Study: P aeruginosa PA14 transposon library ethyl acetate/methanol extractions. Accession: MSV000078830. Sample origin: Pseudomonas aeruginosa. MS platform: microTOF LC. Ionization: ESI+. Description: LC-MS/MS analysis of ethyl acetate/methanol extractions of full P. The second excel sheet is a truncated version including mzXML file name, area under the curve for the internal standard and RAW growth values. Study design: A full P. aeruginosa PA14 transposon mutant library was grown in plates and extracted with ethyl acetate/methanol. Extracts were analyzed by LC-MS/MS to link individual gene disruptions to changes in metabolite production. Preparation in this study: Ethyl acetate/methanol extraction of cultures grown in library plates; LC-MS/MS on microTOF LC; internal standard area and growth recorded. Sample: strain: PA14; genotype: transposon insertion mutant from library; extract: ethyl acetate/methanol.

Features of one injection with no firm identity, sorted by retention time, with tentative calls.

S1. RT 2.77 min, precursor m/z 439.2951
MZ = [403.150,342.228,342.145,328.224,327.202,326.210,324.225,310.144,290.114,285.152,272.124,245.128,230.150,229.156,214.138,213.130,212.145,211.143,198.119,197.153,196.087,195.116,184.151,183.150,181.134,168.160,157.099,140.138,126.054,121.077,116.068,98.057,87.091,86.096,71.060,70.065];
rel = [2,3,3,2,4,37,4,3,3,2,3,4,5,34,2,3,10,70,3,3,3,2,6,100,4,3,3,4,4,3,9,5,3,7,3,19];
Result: Ion C22H39N4O5+, likely [M+H]+ of C22H38N4O5; structure open. This scan alone may not settle the call. Confidence 0.81.
Annotated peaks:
70.065 C4H8N+
86.096 C5H12N+
181.134 C10H17N2O+
183.150 C10H19N2O+
211.143 C11H19N2O2+
229.156 C11H21N2O3+
230.150 C10H20N3O3+
327.202 C15H27N4O4+

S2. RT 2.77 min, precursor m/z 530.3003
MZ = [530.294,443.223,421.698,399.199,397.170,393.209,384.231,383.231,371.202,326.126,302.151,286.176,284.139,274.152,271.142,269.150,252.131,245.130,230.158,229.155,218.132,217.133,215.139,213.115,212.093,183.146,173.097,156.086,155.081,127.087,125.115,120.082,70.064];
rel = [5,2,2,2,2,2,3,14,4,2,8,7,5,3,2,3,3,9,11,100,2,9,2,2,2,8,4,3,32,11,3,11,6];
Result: Tentatively CCC(C)C(NC(=O)C1CCCN1C(=O)CNC(=O)C1CCCN1C(=O)C(N)Cc1ccccc1)C(=O)O or a related isomer (C27H39N5O6, [M+H]+). Confidence 0.52.
Structure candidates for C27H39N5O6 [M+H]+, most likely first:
CCC(C)C(NC(=O)C1CCCN1C(=O)CNC(=O)C1CCCN1C(=O)C(N)Cc1ccccc1)C(=O)O: 36%
CC(C)CC(NC(=O)C1CCCN1C(=O)CNC(=O)C1CCCN1C(=O)C(N)Cc1ccccc1)C(=O)O (in silico): 8%
CCC(C)C(NC(=O)C1CCCN1C(=O)C(Cc1ccccc1)NC(=O)C1CCCN1C(=O)CN)C(=O)O: 4%
not listed: 52%
Annotated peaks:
70.064 C4H8N+
120.082 C8H10N+
127.087 C6H11N2O+
155.081 C7H11N2O2+
217.133 C13H17N2O+
229.155 C11H21N2O3+
284.139 C16H18N3O2+
286.176 C13H24N3O4+
302.151 C16H20N3O3+
530.294 precursor

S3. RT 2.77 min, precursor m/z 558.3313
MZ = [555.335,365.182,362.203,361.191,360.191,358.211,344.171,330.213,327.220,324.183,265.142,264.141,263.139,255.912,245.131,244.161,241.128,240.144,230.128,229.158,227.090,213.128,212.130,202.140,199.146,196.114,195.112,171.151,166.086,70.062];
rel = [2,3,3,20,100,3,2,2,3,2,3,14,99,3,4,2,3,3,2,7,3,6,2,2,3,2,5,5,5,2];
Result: Likely CC(C)C(N)C(=O)NC(C(=O)N1CCCC1C(=O)N1CCCC1C(=O)NC(Cc1ccccc1)C(=O)O)C(C)C or a close isomer (C29H43N5O6, [M+H]+). Confidence 0.76.
Structure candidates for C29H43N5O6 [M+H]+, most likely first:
CC(C)C(N)C(=O)NC(C(=O)N1CCCC1C(=O)N1CCCC1C(=O)NC(Cc1ccccc1)C(=O)O)C(C)C: 76%
not listed: 24%
Annotated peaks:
166.086 C9H12NO2+
171.151 C9H19N2O+
195.112 C10H15N2O2+
213.128 C15H17O+
229.158 C16H21O+
245.131 C19H17+
263.139 C14H19N2O3+

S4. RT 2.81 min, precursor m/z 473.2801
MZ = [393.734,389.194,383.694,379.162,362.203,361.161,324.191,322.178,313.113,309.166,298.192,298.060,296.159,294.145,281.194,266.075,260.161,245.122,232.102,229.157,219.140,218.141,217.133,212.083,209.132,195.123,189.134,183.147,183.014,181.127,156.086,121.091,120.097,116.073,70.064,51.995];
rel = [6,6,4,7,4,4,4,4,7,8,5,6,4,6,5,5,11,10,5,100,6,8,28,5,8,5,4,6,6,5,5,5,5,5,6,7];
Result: Ion C25H37N4O5+, likely [M+H]+ of C25H36N4O5; structure open. This scan alone may not settle the call. Confidence 0.84.
Structure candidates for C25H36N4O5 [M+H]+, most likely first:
CCC(C)C(NC(=O)C1CCCN1C(=O)C(Cc1ccccc1)NC(=O)C1CCCN1)C(=O)O (in silico): 15%
CC(C)CC(NC(=O)C1CCCN1C(=O)C(Cc1ccccc1)NC(=O)C1CCCN1)C(=O)O (in silico): 3%
not listed: 82%
Annotated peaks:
70.064 C4H8N+
183.014 C5H3N4O4+
183.147 C10H19N2O+
189.134 C7H17N4O2+
209.132 C16H17+
217.133 C13H17N2O+
245.122 C9H17N4O4+
260.161 C11H22N3O4+
266.075 C11H12N3O5+
294.145 C14H20N3O4+
296.159 C14H22N3O4+
298.192 C18H24N3O+
324.191 C16H26N3O4+
362.203 C19H28N3O4+

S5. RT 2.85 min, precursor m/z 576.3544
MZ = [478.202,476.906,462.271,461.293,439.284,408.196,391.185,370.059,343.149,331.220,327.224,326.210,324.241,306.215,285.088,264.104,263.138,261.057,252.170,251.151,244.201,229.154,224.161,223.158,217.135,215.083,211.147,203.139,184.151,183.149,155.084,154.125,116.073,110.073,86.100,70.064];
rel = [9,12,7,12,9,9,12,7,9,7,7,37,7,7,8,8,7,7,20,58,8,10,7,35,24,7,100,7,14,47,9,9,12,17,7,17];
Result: Ion formula probably C28H46N7O6+. Confidence 0.55.
Structure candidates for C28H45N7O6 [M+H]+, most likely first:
CC(C)CC(NC(=O)C1CCCN1C(=O)C(CC(C)C)NC(=O)C(N)Cc1cnc[nH]1)C(=O)N1CCCC1C(=O)O: 17%
CC(C)CC(N)C(=O)NC(Cc1cnc[nH]1)C(=O)N1CCCC1C(=O)NC(CC(C)C)C(=O)N1CCCC1C(=O)O (in silico): 5%
not listed: 78%
Annotated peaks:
70.064 C4H8N+
155.084 C12H11+
183.149 C10H19N2O+
203.139 C9H19N2O3+
211.147 C16H19+
217.135 C13H17N2O+
229.154 C11H21N2O3+
244.201 C12H26N3O2+
252.170 C13H22N3O2+
327.224 C12H31N4O6+
331.220 C16H31N2O5+
343.149 C16H19N6O3+
391.185 C20H27N2O6+
408.196 C17H26N7O5+
462.271 C23H36N5O5+

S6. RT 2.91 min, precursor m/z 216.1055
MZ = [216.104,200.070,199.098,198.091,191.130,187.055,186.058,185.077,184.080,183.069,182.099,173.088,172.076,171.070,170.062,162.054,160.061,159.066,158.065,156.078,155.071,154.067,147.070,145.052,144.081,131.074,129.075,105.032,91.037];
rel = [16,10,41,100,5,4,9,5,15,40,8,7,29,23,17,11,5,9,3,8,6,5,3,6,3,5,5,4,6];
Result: Probably not a sample metabolite as such: calcium adduct ion, CaC12H18N+. This scan alone may not settle the call. Confidence 0.63.

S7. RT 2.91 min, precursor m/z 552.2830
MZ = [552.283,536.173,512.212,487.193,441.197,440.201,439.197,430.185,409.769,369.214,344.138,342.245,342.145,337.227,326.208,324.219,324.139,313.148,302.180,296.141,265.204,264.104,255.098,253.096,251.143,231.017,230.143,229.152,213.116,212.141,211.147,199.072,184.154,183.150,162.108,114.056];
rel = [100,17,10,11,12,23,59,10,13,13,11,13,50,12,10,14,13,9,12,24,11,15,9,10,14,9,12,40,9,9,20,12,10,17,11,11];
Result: Ion C27H39N5NaO6+, likely [M+Na]+ of C27H39N5O6; structure open. This scan alone may not settle the call. Confidence 0.74.
Structure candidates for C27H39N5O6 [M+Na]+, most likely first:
CC(C)CC(NC(=O)C1CCCN1C(=O)C(Cc1ccccc1)NC(=O)C1CCCN1C(=O)CN)C(=O)O: 4%
CCC(C)C(NC(=O)C1CCCN1C(=O)C(Cc1ccccc1)NC(=O)C1CCCN1C(=O)CN)C(=O)O: 4%
CCC(C)C(NC(=O)C1CCCN1C(=O)C(Cc1ccccc1)NC(=O)CNC(=O)C1CCCN1)C(=O)O (in silico): 4%
not listed: 88%
Annotated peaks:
114.056 C5H8NO2+
183.150 C10H19N2O+
229.152 C9H22N2NaO3+
324.139 C14H23NNaO6+
552.283 precursor

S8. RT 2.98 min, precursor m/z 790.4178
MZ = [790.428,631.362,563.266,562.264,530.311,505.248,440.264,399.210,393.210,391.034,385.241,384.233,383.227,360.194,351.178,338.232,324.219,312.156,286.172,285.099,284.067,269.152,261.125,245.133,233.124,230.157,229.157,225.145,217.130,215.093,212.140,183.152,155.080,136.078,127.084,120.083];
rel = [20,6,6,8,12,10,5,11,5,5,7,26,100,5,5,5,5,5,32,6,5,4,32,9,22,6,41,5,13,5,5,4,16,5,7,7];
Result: Tentatively CCC(C)C(NC(=O)C1CCCN1C(=O)CNC(=O)C1CCCN1C(=O)C(Cc1ccccc1)NC(=O)C1CCCN1C(=O)C(N)Cc1ccc(O)cc1)C(=O)O or a related isomer (C41H55N7O9, [M+H]+). Confidence 0.65.
Structure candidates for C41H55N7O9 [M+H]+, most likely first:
CCC(C)C(NC(=O)C1CCCN1C(=O)CNC(=O)C1CCCN1C(=O)C(Cc1ccccc1)NC(=O)C1CCCN1C(=O)C(N)Cc1ccc(O)cc1)C(=O)O: 65%
not listed: 35%
Annotated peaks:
155.080 C7H11N2O2+
212.140 C10H18N3O2+
217.130 C8H17N4O3+
233.124 C8H17N4O4+
286.172 C8H24N5O6+

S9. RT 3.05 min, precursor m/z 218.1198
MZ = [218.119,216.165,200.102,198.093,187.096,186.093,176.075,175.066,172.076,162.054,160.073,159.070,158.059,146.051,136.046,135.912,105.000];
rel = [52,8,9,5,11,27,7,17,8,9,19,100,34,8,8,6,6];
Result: Ion formula probably C13H16NO2+. This scan alone may not settle the call. Much of the strong signal is not assigned to this ion.

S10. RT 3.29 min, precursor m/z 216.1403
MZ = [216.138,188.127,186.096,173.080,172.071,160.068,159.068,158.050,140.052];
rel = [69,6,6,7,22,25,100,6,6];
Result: Ion C14H18NO+, likely [M+H]+ of C14H17NO; structure open. This scan alone may not settle the call. Confidence 0.80.

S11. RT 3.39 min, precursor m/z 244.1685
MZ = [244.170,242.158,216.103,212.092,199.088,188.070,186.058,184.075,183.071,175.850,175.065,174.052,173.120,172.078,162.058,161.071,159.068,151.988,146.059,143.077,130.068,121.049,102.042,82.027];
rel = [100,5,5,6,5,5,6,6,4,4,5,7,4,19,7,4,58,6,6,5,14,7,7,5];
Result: Ion C16H22NO+, likely [M+H]+ of C16H21NO; structure open. Confidence 0.76.
Structure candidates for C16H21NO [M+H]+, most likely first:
HHQ, CCCCCCCc1cc(=O)c2ccccc2[nH]1: 11%
2-(5-methylhexyl)-1H-quinolin-4-one, CC(C)CCCCc1cc(=O)c2ccccc2[nH]1: 5%
not listed: 84%
Annotated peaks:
82.027 C4H4NO+
146.059 C9H8NO+
172.078 C11H10NO+
244.170 precursor

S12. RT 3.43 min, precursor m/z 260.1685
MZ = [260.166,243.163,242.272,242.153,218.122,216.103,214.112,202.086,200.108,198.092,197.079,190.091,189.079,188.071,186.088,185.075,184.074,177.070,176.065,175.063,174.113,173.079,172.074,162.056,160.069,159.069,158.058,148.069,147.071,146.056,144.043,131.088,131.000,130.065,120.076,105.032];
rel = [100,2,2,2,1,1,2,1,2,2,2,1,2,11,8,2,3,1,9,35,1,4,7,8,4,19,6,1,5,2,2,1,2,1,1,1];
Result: Probably not a sample metabolite as such: calcium adduct ion, CaC15H26N+. Confidence 0.82.

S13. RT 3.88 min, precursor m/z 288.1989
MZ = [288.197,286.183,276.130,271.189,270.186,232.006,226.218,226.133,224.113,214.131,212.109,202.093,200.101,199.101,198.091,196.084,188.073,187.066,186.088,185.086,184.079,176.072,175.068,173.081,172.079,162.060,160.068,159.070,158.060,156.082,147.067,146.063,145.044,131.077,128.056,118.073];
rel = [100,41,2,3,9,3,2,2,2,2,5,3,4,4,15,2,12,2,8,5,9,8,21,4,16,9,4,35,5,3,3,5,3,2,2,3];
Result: Ion formula probably C18H26NO2+. This scan alone may not settle the call. Much of the strong signal is not assigned to this ion.

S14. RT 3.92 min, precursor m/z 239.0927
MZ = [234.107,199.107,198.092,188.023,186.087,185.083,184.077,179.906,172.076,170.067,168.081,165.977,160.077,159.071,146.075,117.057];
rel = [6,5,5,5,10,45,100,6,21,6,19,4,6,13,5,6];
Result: Probably not a sample metabolite as such: calcium adduct ion, CaC9H17N3O2+. Confidence 0.75.

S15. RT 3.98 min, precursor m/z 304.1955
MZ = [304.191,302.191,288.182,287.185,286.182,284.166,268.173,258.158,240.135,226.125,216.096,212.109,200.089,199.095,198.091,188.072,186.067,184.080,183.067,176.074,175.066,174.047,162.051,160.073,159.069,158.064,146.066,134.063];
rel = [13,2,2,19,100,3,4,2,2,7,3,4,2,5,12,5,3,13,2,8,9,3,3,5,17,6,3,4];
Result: Probably not a sample metabolite as such: calcium adduct ion, CaC17H30NO+. Confidence 0.57.

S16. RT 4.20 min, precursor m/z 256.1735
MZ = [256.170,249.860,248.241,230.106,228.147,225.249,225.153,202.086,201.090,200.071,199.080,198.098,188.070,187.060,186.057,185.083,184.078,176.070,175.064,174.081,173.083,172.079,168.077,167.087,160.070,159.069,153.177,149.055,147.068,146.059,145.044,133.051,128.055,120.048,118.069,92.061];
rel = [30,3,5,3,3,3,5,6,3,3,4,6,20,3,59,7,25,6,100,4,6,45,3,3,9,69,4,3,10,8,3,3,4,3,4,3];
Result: Ion formula probably C17H22NO+. Much of the strong signal is not assigned to this ion.
